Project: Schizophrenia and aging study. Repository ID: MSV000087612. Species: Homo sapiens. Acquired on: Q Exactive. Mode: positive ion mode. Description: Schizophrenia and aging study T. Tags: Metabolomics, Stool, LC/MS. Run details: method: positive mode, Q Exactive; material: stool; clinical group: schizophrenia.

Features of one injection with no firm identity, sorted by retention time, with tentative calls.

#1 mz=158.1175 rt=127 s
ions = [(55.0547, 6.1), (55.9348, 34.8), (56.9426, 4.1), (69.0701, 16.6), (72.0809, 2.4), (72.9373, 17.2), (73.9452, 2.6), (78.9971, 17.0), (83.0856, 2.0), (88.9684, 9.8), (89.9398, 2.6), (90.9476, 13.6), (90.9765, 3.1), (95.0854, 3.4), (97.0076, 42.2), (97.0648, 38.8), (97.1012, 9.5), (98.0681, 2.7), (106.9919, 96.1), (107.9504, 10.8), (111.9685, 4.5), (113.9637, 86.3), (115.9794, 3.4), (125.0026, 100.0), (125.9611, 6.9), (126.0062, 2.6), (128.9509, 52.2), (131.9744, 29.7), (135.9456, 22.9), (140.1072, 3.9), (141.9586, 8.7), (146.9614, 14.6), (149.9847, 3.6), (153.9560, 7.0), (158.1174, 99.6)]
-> Composition C8H16NO2+; not identified further. Some main peaks are unassigned, so the spectrum may be mixed.

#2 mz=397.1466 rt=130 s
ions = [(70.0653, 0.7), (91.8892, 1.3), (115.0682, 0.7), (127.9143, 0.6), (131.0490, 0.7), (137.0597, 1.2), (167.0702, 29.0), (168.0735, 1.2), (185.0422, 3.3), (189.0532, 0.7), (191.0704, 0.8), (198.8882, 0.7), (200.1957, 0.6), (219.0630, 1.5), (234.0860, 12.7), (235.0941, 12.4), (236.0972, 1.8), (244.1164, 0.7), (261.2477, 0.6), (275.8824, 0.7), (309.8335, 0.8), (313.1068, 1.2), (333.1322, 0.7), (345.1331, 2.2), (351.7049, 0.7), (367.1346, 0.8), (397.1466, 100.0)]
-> [M+Na]+ of C17H26O9; a weak lead is Dihydrosyringin, COc1cc(CCCO)cc(OC)c1OC1OC(CO)C(O)C(O)C1O or something close to it.
Peaks: 137.0597 C8H9O2+ | 167.0702 C9H11O3+ | 185.0422 C6H10NaO5+ | 219.0630 C10H12NaO4+ | 234.0860 C11H15NaO4+• | 235.0941 C11H16NaO4+ | 397.1466 C17H26NaO9+ precursor
Possible structures for C17H26O9 [M+Na]+ (probability): Dihydrosyringin, COc1cc(CCCO)cc(OC)c1OC1OC(CO)C(O)C(O)C1O: 0.41 | none of these: 0.59

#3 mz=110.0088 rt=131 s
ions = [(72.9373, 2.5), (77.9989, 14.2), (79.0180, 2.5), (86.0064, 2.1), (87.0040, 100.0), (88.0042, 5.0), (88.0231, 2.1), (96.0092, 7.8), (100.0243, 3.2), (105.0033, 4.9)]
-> Probably not a sample metabolite as such: magnesium adduct ion, MgC3H4NO2+.

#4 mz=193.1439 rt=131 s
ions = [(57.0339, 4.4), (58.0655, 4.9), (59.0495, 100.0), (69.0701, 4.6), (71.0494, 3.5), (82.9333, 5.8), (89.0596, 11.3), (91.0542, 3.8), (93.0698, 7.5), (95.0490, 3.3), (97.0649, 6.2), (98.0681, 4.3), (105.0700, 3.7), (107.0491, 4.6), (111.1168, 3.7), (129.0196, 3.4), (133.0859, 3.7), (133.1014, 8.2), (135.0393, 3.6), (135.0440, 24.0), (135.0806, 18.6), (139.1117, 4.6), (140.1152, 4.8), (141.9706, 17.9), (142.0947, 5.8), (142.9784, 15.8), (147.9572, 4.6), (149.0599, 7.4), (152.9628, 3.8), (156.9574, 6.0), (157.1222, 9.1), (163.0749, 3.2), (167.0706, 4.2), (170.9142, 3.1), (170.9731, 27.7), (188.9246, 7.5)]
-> Best ion formula, uncertain: C9H21O4+. Class: Organooxygen compounds.
Peaks: 57.0339 C3H5O+ | 59.0495 C3H7O+ | 69.0701 C5H9+ | 89.0596 C4H9O2+ | 93.0698 C7H9+ | 97.0649 C6H9O+ (loss of C3H12O3) | 139.1117 C9H15O+ (loss of 3 H2O) | 157.1222 C9H17O2+ (loss of 2 H2O)
Possible structures for C9H20O4 [M+H]+ (probability): 2-[2-(2-hydroxypropoxy)propoxy]propan-1-ol, CC(O)COC(C)COC(C)CO: 0.16 | 3-[3-(3-hydroxypropoxy)propoxy]propan-1-ol, OCCCOCCCOCCCO: 0.11 | none of these: 0.73

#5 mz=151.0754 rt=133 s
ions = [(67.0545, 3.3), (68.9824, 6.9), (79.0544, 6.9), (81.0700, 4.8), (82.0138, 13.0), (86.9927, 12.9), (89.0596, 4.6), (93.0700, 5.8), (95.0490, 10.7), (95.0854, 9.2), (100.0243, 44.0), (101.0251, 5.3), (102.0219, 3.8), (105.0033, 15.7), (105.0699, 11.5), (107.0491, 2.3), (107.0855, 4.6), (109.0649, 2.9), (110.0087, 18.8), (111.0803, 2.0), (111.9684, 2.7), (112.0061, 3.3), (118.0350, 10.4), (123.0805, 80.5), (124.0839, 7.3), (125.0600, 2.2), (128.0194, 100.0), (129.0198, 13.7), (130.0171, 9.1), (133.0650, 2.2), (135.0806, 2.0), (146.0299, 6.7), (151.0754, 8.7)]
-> Composition C9H11O2+; not identified further. Some main peaks are unassigned, so the spectrum may be mixed.

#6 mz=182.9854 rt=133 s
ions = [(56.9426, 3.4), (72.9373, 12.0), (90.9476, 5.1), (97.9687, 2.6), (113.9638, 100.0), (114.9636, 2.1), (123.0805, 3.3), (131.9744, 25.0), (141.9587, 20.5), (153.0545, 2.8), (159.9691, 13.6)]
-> Likely inorganic or metal-containing ion.

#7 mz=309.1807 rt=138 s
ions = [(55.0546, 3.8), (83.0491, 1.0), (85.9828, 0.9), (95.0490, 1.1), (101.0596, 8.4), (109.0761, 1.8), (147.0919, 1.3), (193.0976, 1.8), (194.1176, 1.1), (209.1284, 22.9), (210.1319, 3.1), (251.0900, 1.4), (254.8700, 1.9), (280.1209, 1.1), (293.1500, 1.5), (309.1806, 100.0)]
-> Best ion formula, uncertain: C16H25N2O4+.
Peaks: 55.0546 C4H7+ | 83.0491 C5H7O+ | 95.0490 C6H7O+ | 101.0596 C5H9O2+ | 109.0761 C6H9N2+ | 147.0919 C9H11N2+ | 193.0976 C10H13N2O2+ | 194.1176 C11H16NO2+ | 209.1284 C11H17N2O2+ | 293.1500 C15H21N2O4+ (loss of CH4) | 309.1806 C16H25N2O4+ precursor

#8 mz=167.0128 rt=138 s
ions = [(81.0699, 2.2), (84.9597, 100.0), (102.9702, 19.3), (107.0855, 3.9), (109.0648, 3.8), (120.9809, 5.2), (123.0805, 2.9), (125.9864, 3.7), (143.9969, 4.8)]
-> Likely inorganic or metal-containing ion.

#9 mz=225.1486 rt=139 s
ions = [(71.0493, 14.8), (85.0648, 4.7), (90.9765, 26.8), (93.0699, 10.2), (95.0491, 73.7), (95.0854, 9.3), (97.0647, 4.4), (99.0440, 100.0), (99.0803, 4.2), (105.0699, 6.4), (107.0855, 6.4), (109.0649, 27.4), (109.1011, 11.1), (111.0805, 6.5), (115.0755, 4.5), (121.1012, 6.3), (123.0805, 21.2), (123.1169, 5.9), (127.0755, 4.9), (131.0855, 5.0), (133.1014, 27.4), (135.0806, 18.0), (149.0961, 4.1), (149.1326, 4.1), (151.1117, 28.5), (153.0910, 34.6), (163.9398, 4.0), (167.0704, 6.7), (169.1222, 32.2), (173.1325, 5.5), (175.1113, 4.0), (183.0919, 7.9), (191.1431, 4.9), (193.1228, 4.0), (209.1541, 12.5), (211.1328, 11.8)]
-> Likely formula C13H20O3 ([M+H]+, ion C13H21O3+).
Peaks: 71.0493 C4H7O+ | 85.0648 C5H9O+ | 93.0699 C7H9+ | 95.0491 C6H7O+ | 95.0854 C7H11+ | 97.0647 C6H9O+ | 99.0440 C5H7O2+ | 99.0803 C6H11O+ | 105.0699 C8H9+ | 107.0855 C8H11+ | 109.0649 C7H9O+ | 109.1011 C8H13+ | 111.0805 C7H11O+ | 115.0755 C6H11O2+ | 121.1012 C9H13+ | 123.0805 C8H11O+ | 123.1169 C9H15+ | 127.0755 C7H11O2+ (loss of C6H10O) | 131.0855 C10H11+ (loss of C3H10O3) | 133.1014 C10H13+ (loss of C3H8O3) | 135.0806 C9H11O+ (loss of C4H10O2) | 149.0961 C10H13O+ (loss of C3H8O2) | 149.1326 C11H17+ (loss of C2H4O3) | 151.1117 C10H15O+ (loss of C3H6O2) | 153.0910 C9H13O2+ (loss of C4H8O) | 167.0704 C9H11O3+ (loss of C4H10) | 169.1222 C10H17O2+ (loss of C3H4O) | 175.1113 C12H15O+ (loss of CH6O2) | 211.1328 C12H19O3+ (loss of CH2)
Possible structures for C13H20O3 [M+H]+ (probability): Methyl jasmonate, CCC=CCC1C(=O)CCC1CC(=O)OC: 0.16 | none of these: 0.84

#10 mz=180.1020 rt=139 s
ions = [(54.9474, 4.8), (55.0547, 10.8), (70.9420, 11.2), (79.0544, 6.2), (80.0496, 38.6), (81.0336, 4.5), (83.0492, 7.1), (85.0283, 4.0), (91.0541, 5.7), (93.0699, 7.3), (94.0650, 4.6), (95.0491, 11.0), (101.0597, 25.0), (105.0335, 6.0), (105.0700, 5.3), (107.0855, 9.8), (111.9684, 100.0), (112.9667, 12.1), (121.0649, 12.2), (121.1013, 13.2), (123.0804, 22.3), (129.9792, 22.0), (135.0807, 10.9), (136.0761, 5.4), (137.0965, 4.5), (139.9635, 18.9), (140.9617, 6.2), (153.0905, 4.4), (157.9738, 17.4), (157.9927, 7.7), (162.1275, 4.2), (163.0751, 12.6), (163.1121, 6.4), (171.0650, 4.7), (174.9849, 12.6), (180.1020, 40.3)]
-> Best ion formula, uncertain: C10H14NO2+.

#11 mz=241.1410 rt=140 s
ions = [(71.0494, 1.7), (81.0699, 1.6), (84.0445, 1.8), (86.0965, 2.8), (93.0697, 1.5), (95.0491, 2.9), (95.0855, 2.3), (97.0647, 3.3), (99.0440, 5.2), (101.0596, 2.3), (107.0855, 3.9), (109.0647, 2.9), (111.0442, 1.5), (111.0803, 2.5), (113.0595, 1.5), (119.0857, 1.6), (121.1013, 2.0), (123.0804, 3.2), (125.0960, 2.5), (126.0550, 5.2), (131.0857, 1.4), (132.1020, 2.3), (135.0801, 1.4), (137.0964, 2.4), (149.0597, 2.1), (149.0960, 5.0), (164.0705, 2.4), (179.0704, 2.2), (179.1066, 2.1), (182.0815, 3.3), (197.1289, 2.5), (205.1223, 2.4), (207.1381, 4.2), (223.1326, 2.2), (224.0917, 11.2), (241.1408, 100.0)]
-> Fragments with one fitting formula: 132.1020 C6H14NO2+, 101.0596 C5H9O2+, 86.0965 C5H12N+, 71.0494 C4H7O+. Possible markers: 86.0965 (leucine or isoleucine immonium).

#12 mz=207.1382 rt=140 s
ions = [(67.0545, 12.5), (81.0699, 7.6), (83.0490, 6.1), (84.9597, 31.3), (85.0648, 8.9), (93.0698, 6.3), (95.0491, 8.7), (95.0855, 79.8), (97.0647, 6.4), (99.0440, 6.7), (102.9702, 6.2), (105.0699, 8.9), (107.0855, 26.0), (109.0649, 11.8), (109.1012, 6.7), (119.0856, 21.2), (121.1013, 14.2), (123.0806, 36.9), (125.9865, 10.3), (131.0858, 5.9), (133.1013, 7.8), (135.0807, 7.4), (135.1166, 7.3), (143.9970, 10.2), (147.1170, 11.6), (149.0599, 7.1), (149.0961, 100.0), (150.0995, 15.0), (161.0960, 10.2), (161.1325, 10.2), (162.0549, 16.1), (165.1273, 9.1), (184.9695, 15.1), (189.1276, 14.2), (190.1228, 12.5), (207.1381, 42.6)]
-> Likely formula C13H18O2 ([M+H]+, ion C13H19O2+).
Peaks: 67.0545 C5H7+ | 81.0699 C6H9+ | 83.0490 C5H7O+ | 85.0648 C5H9O+ | 93.0698 C7H9+ | 95.0491 C6H7O+ | 95.0855 C7H11+ | 97.0647 C6H9O+ | 99.0440 C5H7O2+ | 105.0699 C8H9+ | 107.0855 C8H11+ | 109.0649 C7H9O+ (loss of C6H10O) | 109.1012 C8H13+ (loss of C5H6O2) | 119.0856 C9H11+ (loss of C4H8O2) | 121.1013 C9H13+ (loss of C4H6O2) | 123.0806 C8H11O+ (loss of C5H8O) | 131.0858 C10H11+ (loss of C3H8O2) | 133.1013 C10H13+ (loss of C3H6O2) | 135.0807 C9H11O+ (loss of C4H8O) | 135.1166 C10H15+ (loss of C3H4O2) | 147.1170 C11H15+ (loss of C2H4O2) | 149.0599 C9H9O2+ (loss of C4H10) | 149.0961 C10H13O+ (loss of C3H6O) | 161.0960 C11H13O+ (loss of C2H6O) | 161.1325 C12H17+ (loss of CH2O2) | 165.1273 C11H17O+ (loss of C2H2O) | 189.1276 C13H17O+ (loss of H2O) | 207.1381 C13H19O2+ precursor
Possible structures for C13H18O2 [M+H]+ (probability): 3,5,5-trimethyl-4-[(E)-3-oxobut-1-enyl]cyclohex-3-en-1-one, CC(=O)C=CC1=C(C)CC(=O)CC1(C)C: 0.07 | 4-Oxo-b-ionone, CC(=O)C=CC1=C(C)C(=O)CCC1(C)C: 0.03 | none of these: 0.90

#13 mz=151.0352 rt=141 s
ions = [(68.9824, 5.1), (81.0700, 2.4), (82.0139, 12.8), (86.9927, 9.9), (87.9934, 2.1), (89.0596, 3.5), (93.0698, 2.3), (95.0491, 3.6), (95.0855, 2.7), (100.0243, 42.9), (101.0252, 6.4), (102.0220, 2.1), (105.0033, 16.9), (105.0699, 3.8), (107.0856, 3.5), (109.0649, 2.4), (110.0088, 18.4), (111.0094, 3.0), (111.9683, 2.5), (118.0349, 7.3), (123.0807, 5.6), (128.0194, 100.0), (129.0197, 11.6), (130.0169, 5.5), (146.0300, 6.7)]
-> Probably not a sample metabolite as such: magnesium adduct ion, MgC5H7N2O2+.

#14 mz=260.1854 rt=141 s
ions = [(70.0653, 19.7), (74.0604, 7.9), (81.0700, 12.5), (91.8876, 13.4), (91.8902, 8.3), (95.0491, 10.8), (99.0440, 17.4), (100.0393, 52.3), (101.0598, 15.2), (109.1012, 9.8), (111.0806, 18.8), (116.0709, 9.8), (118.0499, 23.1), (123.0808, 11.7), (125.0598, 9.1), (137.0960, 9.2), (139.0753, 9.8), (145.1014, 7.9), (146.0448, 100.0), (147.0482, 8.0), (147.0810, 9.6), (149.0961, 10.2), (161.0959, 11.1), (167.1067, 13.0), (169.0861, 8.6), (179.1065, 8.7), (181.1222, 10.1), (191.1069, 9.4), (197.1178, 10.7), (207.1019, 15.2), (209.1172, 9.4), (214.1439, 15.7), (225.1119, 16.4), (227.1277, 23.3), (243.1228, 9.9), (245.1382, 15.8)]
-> Composition C13H26NO4+; not identified further. A better scan would help confirm this.
Peaks: 81.0700 C6H9+ | 95.0491 C6H7O+ | 99.0440 C5H7O2+ | 101.0598 C5H9O2+ | 109.1012 C8H13+ | 111.0806 C7H11O+ | 123.0808 C8H11O+ | 125.0598 C7H9O2+ | 137.0960 C9H13O+ | 139.0753 C8H11O2+ | 145.1014 C11H13+ | 147.0810 C10H11O+ | 149.0961 C10H13O+ | 161.0959 C11H13O+ (loss of C2H13NO3) | 167.1067 C10H15O2+ (loss of C3H11NO2) | 179.1065 C11H15O2+ (loss of C2H11NO2) | 181.1222 C11H17O2+ (loss of C2H9NO2) | 197.1178 C11H17O3+ (loss of C2H9NO) | 214.1439 C11H20NO3+ (loss of C2H6O)

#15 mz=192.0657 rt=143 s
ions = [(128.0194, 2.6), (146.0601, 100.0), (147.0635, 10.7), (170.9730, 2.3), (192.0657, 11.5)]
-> [M+H]+ of C10H9NO3; best candidate, uncertain: 5-hydroxyindole-3-acetic acid, O=C(O)Cc1c[nH]c2ccc(O)cc12.
Peaks: 146.0601 C9H8NO+ (loss of CH2O2) | 192.0657 C10H10NO3+ precursor
Possible structures for C10H9NO3 [M+H]+ (probability): 5-hydroxyindole-3-acetic acid, O=C(O)Cc1c[nH]c2ccc(O)cc12: 0.56 | (2-oxo-2,3-dihydro-1H-indol-3-yl)acetic acid, O=C(O)CC1C(O)=Nc2ccccc21: 0.07 | none of these: 0.37

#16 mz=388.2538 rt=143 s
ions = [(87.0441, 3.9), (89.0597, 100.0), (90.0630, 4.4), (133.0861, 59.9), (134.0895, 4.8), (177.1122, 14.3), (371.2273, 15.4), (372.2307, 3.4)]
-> Likely Octaethylene glycol, OCCOCCOCCOCCOCCOCCOCCOCCO (C16H34O9, [M+NH4]+). Class: Organooxygen compounds.
Peaks: 89.0597 C4H9O2+ | 133.0861 C6H13O3+ | 177.1122 C8H17O4+ | 371.2273 C16H35O9+ (loss of NH3)
Possible structures for C16H34O9 [M+NH4]+ (probability): Octaethylene glycol, OCCOCCOCCOCCOCCOCCOCCOCCO: 0.90 | none of these: 0.10
